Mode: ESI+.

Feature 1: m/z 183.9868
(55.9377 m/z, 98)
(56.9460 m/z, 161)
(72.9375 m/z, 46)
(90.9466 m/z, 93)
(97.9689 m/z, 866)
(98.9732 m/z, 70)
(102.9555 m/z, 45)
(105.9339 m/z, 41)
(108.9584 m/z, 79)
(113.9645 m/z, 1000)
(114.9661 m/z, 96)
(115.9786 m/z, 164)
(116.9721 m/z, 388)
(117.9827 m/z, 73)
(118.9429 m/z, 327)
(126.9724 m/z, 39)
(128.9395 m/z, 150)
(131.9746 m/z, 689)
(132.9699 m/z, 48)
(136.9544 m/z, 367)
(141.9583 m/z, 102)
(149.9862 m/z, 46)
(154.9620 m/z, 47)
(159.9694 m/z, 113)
Reads as inorganic or metal-containing ion. tR 13.5 min.

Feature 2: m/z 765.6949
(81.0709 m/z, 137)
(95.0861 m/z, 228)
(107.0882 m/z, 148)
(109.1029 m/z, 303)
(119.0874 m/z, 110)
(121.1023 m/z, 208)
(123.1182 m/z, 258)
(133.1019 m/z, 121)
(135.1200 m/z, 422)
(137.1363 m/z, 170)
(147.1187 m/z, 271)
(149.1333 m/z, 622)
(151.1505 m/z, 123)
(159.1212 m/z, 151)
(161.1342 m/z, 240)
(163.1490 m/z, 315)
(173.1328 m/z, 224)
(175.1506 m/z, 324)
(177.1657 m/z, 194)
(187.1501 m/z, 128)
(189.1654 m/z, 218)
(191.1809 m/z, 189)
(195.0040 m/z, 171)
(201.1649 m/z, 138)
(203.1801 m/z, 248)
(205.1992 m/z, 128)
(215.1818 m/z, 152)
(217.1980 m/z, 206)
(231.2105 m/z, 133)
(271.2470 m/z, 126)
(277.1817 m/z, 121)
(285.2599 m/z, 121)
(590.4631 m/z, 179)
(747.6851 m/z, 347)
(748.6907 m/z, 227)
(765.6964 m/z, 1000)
Losses from the precursor: H2O to 747.6851. Fragments with one fitting formula: 173.1328 C13H17+, 163.1490 C12H19+, 149.1333 C11H17+, 133.1019 C10H13+, 123.1182 C9H15+, 121.1023 C9H13+, 95.0861 C7H11+, 81.0709 C6H9+. tR 11.6 min.

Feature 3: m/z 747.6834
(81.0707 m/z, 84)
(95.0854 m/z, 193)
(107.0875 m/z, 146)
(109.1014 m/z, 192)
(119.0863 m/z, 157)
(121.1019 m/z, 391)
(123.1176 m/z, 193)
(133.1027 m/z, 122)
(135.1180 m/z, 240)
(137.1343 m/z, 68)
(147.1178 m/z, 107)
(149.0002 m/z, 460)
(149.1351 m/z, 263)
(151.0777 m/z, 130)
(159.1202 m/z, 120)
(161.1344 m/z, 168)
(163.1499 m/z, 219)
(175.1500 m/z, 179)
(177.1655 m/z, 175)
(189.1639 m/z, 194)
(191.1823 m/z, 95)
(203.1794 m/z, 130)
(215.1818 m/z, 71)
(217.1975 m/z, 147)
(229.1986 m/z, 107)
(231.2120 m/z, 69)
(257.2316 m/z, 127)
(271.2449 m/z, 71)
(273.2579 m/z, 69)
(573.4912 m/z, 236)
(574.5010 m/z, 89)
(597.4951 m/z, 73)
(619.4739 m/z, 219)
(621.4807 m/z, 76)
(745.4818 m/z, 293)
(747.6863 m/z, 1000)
Fragments with one fitting formula: 147.1178 C11H15+, 135.1180 C10H15+, 133.1027 C10H13+, 123.1176 C9H15+, 121.1019 C9H13+, 119.0863 C9H11+, 109.1014 C8H13+, 95.0854 C7H11+, 81.0707 C6H9+. tR 11.5 min.

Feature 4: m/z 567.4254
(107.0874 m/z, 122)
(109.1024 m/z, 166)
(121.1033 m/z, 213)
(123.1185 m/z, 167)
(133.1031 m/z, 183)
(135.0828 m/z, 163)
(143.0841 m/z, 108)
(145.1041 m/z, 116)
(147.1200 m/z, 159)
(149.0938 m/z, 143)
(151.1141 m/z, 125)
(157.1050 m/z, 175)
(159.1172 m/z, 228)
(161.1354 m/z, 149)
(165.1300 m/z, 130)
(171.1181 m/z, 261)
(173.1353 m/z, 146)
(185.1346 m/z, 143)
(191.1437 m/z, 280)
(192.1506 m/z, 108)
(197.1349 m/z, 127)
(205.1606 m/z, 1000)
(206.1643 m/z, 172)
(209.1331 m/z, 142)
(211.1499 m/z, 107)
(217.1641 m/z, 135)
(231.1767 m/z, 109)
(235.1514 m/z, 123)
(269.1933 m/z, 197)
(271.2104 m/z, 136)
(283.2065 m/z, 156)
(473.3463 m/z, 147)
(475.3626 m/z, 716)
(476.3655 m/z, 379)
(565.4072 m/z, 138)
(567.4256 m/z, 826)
Fragments with one fitting formula: 171.1181 C13H15+, 159.1172 C12H15+, 109.1024 C8H13+. tR 12.1 min.

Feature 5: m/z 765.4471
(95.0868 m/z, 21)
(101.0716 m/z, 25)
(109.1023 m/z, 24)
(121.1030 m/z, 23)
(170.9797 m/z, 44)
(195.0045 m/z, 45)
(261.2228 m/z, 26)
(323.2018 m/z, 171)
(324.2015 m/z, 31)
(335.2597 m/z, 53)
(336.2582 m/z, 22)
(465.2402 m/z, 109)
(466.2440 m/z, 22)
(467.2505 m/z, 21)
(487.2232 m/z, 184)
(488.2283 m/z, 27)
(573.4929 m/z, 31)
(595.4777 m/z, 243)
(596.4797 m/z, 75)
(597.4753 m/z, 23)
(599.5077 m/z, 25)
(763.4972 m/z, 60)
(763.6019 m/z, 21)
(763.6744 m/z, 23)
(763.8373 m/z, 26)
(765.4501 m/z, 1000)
Fragments with one fitting formula: 109.1023 C8H13+, 101.0716 C4H9N2O+, 95.0868 C7H11+. tR 12.5 min.

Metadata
Source given for the study: food metagenome
Acquired on: maXis
Method: dilution 1x
Material: thyme
Dataset: GFOP - subsets - Qemistree
Accession: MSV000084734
